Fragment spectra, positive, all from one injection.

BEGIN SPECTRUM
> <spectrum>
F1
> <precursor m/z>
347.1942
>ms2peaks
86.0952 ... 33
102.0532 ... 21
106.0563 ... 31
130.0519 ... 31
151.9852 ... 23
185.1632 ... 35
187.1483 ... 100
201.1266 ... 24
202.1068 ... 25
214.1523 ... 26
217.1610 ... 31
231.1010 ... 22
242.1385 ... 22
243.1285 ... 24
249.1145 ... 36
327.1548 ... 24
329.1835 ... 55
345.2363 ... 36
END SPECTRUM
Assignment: Mass differences fit H2O to 329.1835. Formula: undetermined. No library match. RT 0.9 min.

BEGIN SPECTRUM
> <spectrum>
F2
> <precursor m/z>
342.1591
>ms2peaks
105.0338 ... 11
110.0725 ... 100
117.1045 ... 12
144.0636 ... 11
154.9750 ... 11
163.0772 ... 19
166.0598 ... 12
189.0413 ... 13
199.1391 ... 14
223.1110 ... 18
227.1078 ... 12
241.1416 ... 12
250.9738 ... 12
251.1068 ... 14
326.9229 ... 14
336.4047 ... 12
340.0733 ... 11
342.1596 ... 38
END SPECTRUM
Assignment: Tentative composition C17H20N5O3+. A better scan would help confirm this. RT 1.5 min.
Peak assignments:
  m/z 105.0338 C7H5O+
  m/z 110.0725 C5H8N3+
  m/z 163.0772 C10H11O2+ (C7H9N5O lost)
  m/z 189.0413 C8H5N4O2+ (C9H15NO lost)
  m/z 223.1110 C11H15N2O3+ (C6H5N3 lost)
  m/z 251.1068 C15H13N3O+•
  m/z 342.1596 C17H20N5O3+ precursor

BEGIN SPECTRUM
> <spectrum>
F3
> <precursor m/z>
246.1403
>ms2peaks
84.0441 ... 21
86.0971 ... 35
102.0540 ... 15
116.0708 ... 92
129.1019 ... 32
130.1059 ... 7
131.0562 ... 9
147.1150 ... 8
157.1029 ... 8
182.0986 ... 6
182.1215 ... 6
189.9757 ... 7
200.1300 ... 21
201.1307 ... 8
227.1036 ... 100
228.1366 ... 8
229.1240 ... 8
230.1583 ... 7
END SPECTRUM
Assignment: Formula: undetermined. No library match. RT 0.7 min.

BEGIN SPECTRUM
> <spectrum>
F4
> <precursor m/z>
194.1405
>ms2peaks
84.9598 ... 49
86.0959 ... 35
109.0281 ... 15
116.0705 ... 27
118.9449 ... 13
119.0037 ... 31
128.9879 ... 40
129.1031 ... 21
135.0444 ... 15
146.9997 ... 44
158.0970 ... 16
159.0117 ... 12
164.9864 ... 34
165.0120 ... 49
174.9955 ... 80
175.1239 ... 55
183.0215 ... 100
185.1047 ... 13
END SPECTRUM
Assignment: Formula: undetermined. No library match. RT 0.9 min.

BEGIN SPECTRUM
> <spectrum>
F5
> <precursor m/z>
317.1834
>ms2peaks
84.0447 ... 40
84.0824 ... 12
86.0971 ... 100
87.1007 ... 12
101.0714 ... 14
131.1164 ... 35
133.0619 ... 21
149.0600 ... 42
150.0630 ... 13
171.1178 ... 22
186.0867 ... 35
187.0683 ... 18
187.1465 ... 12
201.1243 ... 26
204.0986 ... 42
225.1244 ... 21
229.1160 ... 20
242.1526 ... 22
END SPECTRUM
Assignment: Tentative composition C13H25N4O5+. RT 0.7 min.
Possible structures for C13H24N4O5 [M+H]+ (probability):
  Ile-Ala-Asn, CCC(C)C(N)C(=O)NC(C)C(=O)NC(CC(N)=O)C(=O)O (0.14)
  Ile-Asn-Ala, CCC(C)C(N)C(=O)NC(CC(N)=O)C(=O)NC(C)C(=O)O (0.08)
  Leu-Gln-Gly, CC(C)CC(N)C(=O)NC(CCC(N)=O)C(=O)NCC(=O)O (0.06)
  Ile-Gln-Gly, CCC(C)C(N)C(=O)NC(CCC(N)=O)C(=O)NCC(=O)O (0.04)
  Ile-Gly-Gln, CCC(C)C(N)C(=O)NCC(=O)NC(CCC(N)=O)C(=O)O (0.04)
  none of these (0.64)
Peak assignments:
  m/z 84.0447 C4H6NO+
  m/z 84.0824 C5H10N+
  m/z 86.0971 C5H12N+
  m/z 101.0714 C4H9N2O+
  m/z 133.0619 C4H9N2O3+ (C9H16N2O2 lost)
  m/z 149.0600 C9H9O2+ (C4H16N4O3 lost)
  m/z 187.1465 C9H19N2O2+ (C4H6N2O3 lost)
  m/z 201.1243 C9H17N2O3+ (C4H8N2O2 lost)
  m/z 204.0986 C7H14N3O4+ (C6H11NO lost)
  m/z 225.1244 C11H17N2O3+ (C2H8N2O2 lost)
  m/z 242.1526 C11H20N3O3+ (C2H5NO2 lost)

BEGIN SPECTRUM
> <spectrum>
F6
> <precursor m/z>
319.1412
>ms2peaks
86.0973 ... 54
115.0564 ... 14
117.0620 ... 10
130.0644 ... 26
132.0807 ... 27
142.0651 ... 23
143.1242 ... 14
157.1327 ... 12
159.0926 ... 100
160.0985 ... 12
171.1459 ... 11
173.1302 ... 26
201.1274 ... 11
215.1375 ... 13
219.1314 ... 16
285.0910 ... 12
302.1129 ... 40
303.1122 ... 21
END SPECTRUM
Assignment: Tentative composition C15H19N4O4+. RT 1.4 min.
Possible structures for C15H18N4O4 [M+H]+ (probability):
  NC(Cc1c[nH]c2ccccc12)C(=O)NCC(=O)NCC(=O)O (0.21)
  Trp-Asn, NC(=O)CC(NC(=O)C(N)Cc1c[nH]c2ccccc12)C(=O)O (0.20)
  NCC(=O)NC(Cc1c[nH]c2ccccc12)C(=O)NCC(=O)O (0.04)
  none of these (0.55)
Peak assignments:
  m/z 86.0973 C5H12N+
  m/z 132.0807 C9H10N+ (C6H9N3O4 lost)
  m/z 159.0926 C10H11N2+ (C5H8N2O4 lost)
  m/z 201.1274 C12H15N3+•
  m/z 303.1122 C14H15N4O4+ (CH4 lost)

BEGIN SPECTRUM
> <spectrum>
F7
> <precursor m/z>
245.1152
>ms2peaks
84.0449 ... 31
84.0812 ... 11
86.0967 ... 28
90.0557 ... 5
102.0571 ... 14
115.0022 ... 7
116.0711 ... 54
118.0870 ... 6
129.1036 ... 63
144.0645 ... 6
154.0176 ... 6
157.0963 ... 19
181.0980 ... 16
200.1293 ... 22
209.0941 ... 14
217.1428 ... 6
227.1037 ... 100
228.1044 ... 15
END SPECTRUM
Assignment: Tentative composition C10H17N2O5+. Class: Carboxylic acids and derivatives. RT 0.6 min.
Peak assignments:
  m/z 84.0449 C4H6NO+ (C6H11NO4 lost)
  m/z 84.0812 C5H10N+ (C5H7NO5 lost)
  m/z 86.0967 C5H12N+ (C5H5NO5 lost)
  m/z 90.0557 C3H8NO2+ (C7H9NO3 lost)
  m/z 116.0711 C5H10NO2+ (C5H7NO3 lost)
  m/z 118.0870 C5H12NO2+ (C5H5NO3 lost)
  m/z 129.1036 C6H13N2O+ (C4H4O4 lost)
  m/z 181.0980 C9H13N2O2+ (CH2O2 + H2O lost)
  m/z 209.0941 C10H13N2O3+ (2 H2O lost)
  m/z 227.1037 C10H15N2O4+ (H2O lost)

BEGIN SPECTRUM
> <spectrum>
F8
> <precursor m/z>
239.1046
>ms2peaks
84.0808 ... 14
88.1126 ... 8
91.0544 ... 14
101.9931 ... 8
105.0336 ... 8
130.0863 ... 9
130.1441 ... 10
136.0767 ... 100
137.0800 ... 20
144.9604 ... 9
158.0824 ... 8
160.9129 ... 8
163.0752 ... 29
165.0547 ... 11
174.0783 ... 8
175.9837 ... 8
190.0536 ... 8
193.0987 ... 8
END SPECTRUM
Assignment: Tentative composition C11H15N2O4+. RT 0.8 min.
Peak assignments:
  m/z 84.0808 C5H10N+ (C6H5NO4 lost)
  m/z 91.0544 C7H7+ (C4H8N2O4 lost)
  m/z 105.0336 C7H5O+ (C4H10N2O3 lost)
  m/z 130.0863 C6H12NO2+ (C5H3NO2 lost)
  m/z 136.0767 C8H10NO+ (C3H5NO3 lost)
  m/z 158.0824 C7H12NO3+ (C4H3NO lost)
  m/z 174.0783 C7H12NO4+ (C4H3N lost)
  m/z 193.0987 C10H13N2O2+ (CH2O2 lost)

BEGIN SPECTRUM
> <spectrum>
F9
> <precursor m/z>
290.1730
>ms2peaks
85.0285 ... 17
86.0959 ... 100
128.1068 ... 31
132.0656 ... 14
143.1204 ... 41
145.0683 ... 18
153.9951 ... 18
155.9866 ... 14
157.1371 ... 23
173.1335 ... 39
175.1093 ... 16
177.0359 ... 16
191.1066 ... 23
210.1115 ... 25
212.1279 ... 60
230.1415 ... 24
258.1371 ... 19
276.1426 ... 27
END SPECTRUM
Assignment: Mass differences fit C6H6 to 212.1279. By mass alone: 132.0656 C5H10NO3+, 85.0285 C4H5O2+. Formula: undetermined. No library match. RT 0.8 min.

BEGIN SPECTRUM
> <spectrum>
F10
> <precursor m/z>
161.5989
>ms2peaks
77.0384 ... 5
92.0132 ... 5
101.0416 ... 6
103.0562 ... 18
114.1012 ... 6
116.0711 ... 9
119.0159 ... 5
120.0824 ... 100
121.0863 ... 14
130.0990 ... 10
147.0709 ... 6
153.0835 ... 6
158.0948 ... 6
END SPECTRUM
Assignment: Formula: undetermined. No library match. RT 0.7 min.

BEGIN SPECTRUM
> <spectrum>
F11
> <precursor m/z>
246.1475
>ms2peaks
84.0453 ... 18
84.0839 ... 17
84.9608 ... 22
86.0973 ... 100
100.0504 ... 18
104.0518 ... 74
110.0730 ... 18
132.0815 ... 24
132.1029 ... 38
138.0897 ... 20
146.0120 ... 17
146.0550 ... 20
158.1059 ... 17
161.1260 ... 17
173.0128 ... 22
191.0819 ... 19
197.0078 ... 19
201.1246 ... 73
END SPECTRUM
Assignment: By mass alone: 86.0973 C5H12N+, 84.0453 C4H6NO+. Formula: undetermined. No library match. RT 1.9 min.

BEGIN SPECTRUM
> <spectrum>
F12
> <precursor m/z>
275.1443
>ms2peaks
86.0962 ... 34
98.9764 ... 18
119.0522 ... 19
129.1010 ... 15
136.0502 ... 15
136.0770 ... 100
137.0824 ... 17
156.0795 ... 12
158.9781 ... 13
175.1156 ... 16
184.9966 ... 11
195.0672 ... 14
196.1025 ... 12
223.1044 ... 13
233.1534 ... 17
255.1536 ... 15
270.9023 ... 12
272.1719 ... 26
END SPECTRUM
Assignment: Candidate ion formulas, none certain: C12H23N2O3S+ (score 0.09, explains 40%). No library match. RT 2.0 min.

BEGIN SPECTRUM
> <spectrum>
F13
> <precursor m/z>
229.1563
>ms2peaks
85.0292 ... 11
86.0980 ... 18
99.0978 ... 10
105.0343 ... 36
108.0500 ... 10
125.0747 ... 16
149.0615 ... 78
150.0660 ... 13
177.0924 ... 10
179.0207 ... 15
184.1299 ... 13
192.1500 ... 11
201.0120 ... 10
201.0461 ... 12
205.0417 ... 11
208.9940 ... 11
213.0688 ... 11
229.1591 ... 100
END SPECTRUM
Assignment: By mass alone: 86.0980 C5H12N+, 85.0292 C4H5O2+. Formula: undetermined. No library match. RT 2.1 min.

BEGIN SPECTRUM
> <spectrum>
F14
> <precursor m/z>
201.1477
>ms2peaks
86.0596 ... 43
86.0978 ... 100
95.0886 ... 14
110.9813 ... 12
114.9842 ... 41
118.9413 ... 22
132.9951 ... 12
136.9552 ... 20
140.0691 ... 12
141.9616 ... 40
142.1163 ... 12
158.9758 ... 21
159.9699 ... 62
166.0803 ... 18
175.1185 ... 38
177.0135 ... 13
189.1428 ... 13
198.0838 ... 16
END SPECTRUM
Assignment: Formula: undetermined. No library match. RT 2.4 min.

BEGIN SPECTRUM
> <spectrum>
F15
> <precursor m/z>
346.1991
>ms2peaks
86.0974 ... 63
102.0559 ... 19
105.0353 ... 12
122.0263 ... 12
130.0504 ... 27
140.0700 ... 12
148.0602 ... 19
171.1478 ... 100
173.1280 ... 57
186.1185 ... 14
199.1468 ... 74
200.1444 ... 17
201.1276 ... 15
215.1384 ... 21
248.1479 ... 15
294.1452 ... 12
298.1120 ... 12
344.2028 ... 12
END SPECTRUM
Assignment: Tentative composition C15H28N3O6+. The call may need more than this one scan. RT 1.5 min.

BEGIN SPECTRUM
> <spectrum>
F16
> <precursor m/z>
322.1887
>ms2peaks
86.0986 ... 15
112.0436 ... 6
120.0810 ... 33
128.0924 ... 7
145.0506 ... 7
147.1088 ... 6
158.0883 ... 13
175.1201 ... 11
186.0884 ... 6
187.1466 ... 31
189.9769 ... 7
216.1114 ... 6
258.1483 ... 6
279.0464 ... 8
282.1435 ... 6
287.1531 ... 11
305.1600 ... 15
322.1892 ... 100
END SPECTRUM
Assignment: [M+H]+ of C15H23N5O3; a weak lead is N=C(N)NCCCC(NC(=O)C(N)Cc1ccccc1)C(=O)O or something close to it. RT 0.7 min.

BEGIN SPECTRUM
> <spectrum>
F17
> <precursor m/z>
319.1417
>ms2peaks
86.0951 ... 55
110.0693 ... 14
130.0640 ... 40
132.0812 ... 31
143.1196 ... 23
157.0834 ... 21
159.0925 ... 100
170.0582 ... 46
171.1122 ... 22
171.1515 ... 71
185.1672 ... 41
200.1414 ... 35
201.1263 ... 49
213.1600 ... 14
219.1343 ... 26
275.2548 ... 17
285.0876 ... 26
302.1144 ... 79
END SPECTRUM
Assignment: Likely formula C15H18N4O4 ([M+H]+, ion C15H19N4O4+). RT 1.8 min.

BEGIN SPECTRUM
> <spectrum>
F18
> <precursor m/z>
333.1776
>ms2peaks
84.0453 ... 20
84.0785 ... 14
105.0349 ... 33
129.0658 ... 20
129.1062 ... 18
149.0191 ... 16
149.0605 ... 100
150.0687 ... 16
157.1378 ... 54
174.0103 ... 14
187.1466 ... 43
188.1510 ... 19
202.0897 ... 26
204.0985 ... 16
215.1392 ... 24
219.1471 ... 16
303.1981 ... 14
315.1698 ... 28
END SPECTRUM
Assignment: Mass differences fit H2O to 315.1698. By mass alone: 84.0453 C4H6NO+. Formula: undetermined. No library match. RT 1.7 min.

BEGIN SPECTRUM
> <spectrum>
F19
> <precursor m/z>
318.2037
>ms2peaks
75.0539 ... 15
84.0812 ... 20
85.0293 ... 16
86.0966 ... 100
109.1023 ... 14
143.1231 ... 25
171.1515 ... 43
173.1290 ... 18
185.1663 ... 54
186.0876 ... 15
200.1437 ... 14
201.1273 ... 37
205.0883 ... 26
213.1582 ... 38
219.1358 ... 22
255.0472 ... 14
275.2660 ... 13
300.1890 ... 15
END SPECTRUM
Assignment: Tentative composition C14H28N3O5+. RT 1.9 min.
Possible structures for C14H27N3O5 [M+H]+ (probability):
  Val-Leu-Ser, CC(C)CC(NC(=O)C(N)C(C)C)C(=O)NC(CO)C(=O)O (0.15)
  Leu-Val-Ser, CC(C)CC(N)C(=O)NC(C(=O)NC(CO)C(=O)O)C(C)C (0.11)
  Val-Ile-Ser, CCC(C)C(NC(=O)C(N)C(C)C)C(=O)NC(CO)C(=O)O (0.06)
  Ser-Leu-Val, CC(C)CC(NC(=O)C(N)CO)C(=O)NC(C(=O)O)C(C)C (0.04)
  none of these (0.64)
Peak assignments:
  m/z 84.0812 C5H10N+
  m/z 85.0293 C4H5O2+
  m/z 86.0966 C5H12N+
  m/z 109.1023 C8H13+
  m/z 171.1515 C9H19N2O+ (C5H9NO4 lost)
  m/z 173.1290 C8H17N2O2+ (C6H11NO3 lost)
  m/z 185.1663 C10H21N2O+ (C4H7NO4 lost)
  m/z 186.0876 C7H12N3O3+ (C7H16O2 lost)
  m/z 201.1273 C12H15N3+•
  m/z 219.1358 C9H19N2O4+ (C5H9NO lost)

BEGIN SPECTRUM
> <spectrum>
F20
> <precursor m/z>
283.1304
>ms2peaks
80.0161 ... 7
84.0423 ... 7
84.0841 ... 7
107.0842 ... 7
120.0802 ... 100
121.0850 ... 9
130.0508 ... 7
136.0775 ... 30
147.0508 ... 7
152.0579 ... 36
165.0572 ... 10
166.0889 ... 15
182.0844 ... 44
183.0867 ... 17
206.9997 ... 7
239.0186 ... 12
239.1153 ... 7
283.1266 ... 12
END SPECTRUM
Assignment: By mass alone: 136.0775 C8H10NO+, 130.0508 C5H8NO3+. Formula: undetermined. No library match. RT 1.1 min.

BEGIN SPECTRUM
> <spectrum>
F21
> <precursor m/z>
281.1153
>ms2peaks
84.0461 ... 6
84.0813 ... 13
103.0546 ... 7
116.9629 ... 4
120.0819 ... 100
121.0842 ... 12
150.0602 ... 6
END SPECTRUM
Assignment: Likely formula C13H16N2O5 ([M+H]+, ion C13H17N2O5+). RT 1.2 min.
Possible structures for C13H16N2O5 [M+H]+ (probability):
  H-phe-asp-oh, NC(Cc1ccccc1)C(=O)NC(CC(=O)O)C(=O)O (0.48)
  Asp-Phe, NC(CC(=O)O)C(=O)NC(Cc1ccccc1)C(=O)O (0.06)
  none of these (0.46)
Peak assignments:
  m/z 84.0461 C4H6NO+ (C9H11NO4 lost)
  m/z 84.0813 C5H10N+ (C8H7NO5 lost)
  m/z 103.0546 C8H7+ (C5H10N2O5 lost)
  m/z 120.0819 C8H10N+ (C5H7NO5 lost)

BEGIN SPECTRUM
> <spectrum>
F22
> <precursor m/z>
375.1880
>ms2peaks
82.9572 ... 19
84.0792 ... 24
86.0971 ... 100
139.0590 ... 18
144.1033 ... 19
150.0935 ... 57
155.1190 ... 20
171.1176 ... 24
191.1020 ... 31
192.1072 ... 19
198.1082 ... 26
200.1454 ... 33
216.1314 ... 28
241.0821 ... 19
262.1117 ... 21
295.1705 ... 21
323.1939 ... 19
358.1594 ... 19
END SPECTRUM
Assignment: Tentative composition C15H27N4O7+. The call may need more than this one scan. RT 1.5 min.

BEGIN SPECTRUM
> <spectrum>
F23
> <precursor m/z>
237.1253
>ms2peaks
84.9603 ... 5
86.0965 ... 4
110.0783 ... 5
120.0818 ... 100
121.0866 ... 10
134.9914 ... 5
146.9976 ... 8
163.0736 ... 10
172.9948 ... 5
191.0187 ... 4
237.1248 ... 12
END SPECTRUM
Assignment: Likely formula C12H16N2O3 ([M+H]+, ion C12H17N2O3+). Class: Carboxylic acids and derivatives. RT 2.1 min.
Peak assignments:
  m/z 86.0965 C5H12N+ (C7H5NO3 lost)
  m/z 120.0818 C8H10N+ (C4H7NO3 lost)
  m/z 237.1248 C12H17N2O3+ precursor

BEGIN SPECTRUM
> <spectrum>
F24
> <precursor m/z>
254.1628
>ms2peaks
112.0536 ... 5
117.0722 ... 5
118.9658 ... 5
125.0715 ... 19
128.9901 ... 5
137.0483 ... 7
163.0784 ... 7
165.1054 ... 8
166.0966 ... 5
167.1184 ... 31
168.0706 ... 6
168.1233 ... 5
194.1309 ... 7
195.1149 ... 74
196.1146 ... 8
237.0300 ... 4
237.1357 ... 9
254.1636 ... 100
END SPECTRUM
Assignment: Tentative composition C11H20N5O2+. A better scan would help confirm this. RT 1.2 min.
Possible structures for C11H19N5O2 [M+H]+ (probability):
  Verpacamide A, NC(N)=NCCCC1NC(=O)C2CCCN2C1=O (0.24)
  none of these (0.76)
Peak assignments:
  m/z 125.0715 C6H9N2O+ (C5H11N3O lost)
  m/z 167.1184 C9H15N2O+ (C2H5N3O lost)
  m/z 194.1309 C10H16N3O+ (CH4N2O lost)
  m/z 195.1149 C10H15N2O2+ (CH5N3 lost)
  m/z 237.1357 C11H17N4O2+ (NH3 lost)
  m/z 254.1636 C11H20N5O2+ precursor

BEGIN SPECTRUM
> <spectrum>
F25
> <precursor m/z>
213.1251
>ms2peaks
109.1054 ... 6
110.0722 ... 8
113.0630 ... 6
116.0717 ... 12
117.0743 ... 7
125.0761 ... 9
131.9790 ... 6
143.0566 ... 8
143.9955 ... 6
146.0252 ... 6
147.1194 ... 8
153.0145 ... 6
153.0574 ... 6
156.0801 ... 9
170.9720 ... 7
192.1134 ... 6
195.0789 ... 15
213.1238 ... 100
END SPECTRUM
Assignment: Tentative composition C10H17N2O3+. A better scan would help confirm this. RT 0.6 min.

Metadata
Sample origin: Homo sapiens
Mass spectrometer: maXis
Study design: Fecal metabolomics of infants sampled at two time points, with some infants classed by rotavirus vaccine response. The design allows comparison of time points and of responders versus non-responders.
Run details: material: stool; extract: ethanol extraction; recent antibiotic use: <1 month; clinical group: rotavirus vaccine responder
Study: CMI - UVA Fecal Metabolomics 10.11.2018
MassIVE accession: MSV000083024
